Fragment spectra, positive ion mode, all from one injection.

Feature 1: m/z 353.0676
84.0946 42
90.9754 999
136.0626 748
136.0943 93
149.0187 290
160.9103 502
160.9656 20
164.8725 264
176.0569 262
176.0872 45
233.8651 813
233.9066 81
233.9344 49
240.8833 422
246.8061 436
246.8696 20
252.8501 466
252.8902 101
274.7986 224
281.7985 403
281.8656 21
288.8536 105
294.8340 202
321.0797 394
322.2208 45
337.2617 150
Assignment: Reads as inorganic or metal-containing ion. Eluted at 6.4 min.

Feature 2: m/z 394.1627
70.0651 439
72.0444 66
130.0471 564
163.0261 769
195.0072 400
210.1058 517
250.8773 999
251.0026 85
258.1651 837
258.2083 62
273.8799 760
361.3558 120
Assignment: By mass alone: 72.0444 C3H6NO+, 70.0651 C4H8N+. No formula scored well. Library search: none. Eluted at 8.5 min.

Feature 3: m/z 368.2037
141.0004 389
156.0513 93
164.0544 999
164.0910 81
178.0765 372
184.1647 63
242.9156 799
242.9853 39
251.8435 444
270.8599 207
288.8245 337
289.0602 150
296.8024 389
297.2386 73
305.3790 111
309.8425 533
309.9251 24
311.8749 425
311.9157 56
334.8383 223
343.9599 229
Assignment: Tentative composition C17H31NNaO6+. This ion alone may not settle the call. Much of the strong signal is not assigned to this ion. Eluted at 7.5 min.

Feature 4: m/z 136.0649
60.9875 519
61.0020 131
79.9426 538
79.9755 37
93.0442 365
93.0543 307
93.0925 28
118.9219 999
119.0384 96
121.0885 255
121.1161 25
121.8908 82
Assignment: No formula scored well. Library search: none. Eluted at 6.8 min.

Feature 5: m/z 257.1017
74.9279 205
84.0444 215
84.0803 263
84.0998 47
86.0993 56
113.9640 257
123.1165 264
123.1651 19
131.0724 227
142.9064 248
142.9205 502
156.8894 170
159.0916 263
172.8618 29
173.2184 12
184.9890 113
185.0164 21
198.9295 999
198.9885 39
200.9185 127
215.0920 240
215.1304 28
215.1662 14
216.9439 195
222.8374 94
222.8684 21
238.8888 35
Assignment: Losses from the precursor: C2H2O to 215.0920. By mass alone: 159.0916 C10H11N2+, 123.1165 C9H15+, 84.0803 C5H10N+, 84.0444 C4H6NO+. No formula scored well. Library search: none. Eluted at 7.4 min.

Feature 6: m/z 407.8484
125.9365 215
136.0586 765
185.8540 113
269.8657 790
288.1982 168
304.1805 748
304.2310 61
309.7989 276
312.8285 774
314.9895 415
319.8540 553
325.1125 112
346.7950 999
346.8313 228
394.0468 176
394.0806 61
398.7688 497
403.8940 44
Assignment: Reads as inorganic or metal-containing ion. Eluted at 5.8 min.

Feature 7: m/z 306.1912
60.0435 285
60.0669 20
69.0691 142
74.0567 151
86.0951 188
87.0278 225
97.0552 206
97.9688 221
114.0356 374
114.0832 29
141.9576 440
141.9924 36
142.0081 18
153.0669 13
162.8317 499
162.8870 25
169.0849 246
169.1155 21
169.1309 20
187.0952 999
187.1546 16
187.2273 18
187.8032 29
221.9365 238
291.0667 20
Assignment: By mass alone: 69.0691 C5H9+, 60.0435 C2H6NO+. No formula scored well. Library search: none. Eluted at 7.7 min.

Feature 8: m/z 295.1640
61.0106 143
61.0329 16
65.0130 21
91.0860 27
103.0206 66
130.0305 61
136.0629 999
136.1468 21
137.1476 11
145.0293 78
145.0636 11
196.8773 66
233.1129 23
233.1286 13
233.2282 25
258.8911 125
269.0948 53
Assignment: Tentative composition C15H23N2O4+. A better scan would help confirm this. Eluted at 8.3 min.
Possible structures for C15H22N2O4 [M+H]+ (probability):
  H-Leu-Tyr-OH, CC(C)CC(N)C(=O)NC(Cc1ccc(O)cc1)C(=O)O (19%)
  Ile-Tyr, CCC(C)C(N)C(=O)NC(Cc1ccc(O)cc1)C(=O)O (8%)
  something else (73%)
Fragment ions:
  145.0293 = C9H5O2+
  136.0629 = C7H8N2O+•

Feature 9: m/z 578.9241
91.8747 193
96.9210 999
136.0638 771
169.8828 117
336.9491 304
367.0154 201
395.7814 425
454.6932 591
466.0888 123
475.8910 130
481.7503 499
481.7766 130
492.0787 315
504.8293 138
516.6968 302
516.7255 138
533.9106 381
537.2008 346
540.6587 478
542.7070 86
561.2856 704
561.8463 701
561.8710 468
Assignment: Reads as inorganic or metal-containing ion. Eluted at 7.6 min.

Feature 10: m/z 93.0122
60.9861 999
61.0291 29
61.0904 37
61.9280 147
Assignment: Reads as inorganic or metal-containing ion. Eluted at 6.6 min.

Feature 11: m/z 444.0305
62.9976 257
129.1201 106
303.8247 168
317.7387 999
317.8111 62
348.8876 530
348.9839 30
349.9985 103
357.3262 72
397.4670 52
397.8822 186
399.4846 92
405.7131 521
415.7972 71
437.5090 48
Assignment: Reads as inorganic or metal-containing ion. Eluted at 5.8 min.

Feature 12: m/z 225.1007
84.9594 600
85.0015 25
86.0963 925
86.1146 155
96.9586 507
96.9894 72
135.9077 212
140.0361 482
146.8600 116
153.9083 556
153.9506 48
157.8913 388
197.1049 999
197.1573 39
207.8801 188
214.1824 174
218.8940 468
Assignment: Losses from the precursor: CO to 197.1049. By mass alone: 86.0963 C5H12N+. No formula scored well. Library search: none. Eluted at 6.7 min.

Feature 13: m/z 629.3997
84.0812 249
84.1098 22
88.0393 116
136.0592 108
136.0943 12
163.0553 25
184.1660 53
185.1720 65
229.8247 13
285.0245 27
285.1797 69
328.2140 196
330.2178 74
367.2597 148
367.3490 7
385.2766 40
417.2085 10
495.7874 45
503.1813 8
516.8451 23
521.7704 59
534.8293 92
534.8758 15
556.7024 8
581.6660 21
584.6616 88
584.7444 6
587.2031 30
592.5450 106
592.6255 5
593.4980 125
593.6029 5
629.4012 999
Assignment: By mass alone: 88.0393 C3H6NO2+, 84.0812 C5H10N+. No formula scored well. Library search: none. Eluted at 9.1 min.

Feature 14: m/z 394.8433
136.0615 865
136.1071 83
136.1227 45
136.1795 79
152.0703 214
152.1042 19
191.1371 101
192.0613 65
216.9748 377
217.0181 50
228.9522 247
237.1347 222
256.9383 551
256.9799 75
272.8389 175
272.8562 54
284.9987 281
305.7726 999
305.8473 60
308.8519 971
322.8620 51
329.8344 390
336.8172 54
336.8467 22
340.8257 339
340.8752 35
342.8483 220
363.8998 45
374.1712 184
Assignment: Reads as inorganic or metal-containing ion. Eluted at 6.4 min.

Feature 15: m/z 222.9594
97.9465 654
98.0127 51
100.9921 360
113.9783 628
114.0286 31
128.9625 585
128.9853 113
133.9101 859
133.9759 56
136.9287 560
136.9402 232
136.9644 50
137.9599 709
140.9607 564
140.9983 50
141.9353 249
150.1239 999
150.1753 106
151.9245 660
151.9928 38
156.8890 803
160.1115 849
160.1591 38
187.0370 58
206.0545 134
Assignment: Reads as inorganic or metal-containing ion. Eluted at 5.8 min.

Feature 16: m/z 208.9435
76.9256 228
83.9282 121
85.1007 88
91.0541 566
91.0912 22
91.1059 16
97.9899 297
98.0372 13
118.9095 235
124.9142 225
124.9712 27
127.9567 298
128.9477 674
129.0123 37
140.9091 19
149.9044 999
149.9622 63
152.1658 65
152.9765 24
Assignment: Reads as inorganic or metal-containing ion. Eluted at 6.3 min.

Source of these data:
Organism or sample type: Homo sapiens
Acquired on: 6540 Q-TOF LC/MS
This injection: material: MAIT cells (CD161+ TCR Va7.2+), intracellular extract; treatment: anti-CD3/CD28 antibodies; time: 16 h
Dataset: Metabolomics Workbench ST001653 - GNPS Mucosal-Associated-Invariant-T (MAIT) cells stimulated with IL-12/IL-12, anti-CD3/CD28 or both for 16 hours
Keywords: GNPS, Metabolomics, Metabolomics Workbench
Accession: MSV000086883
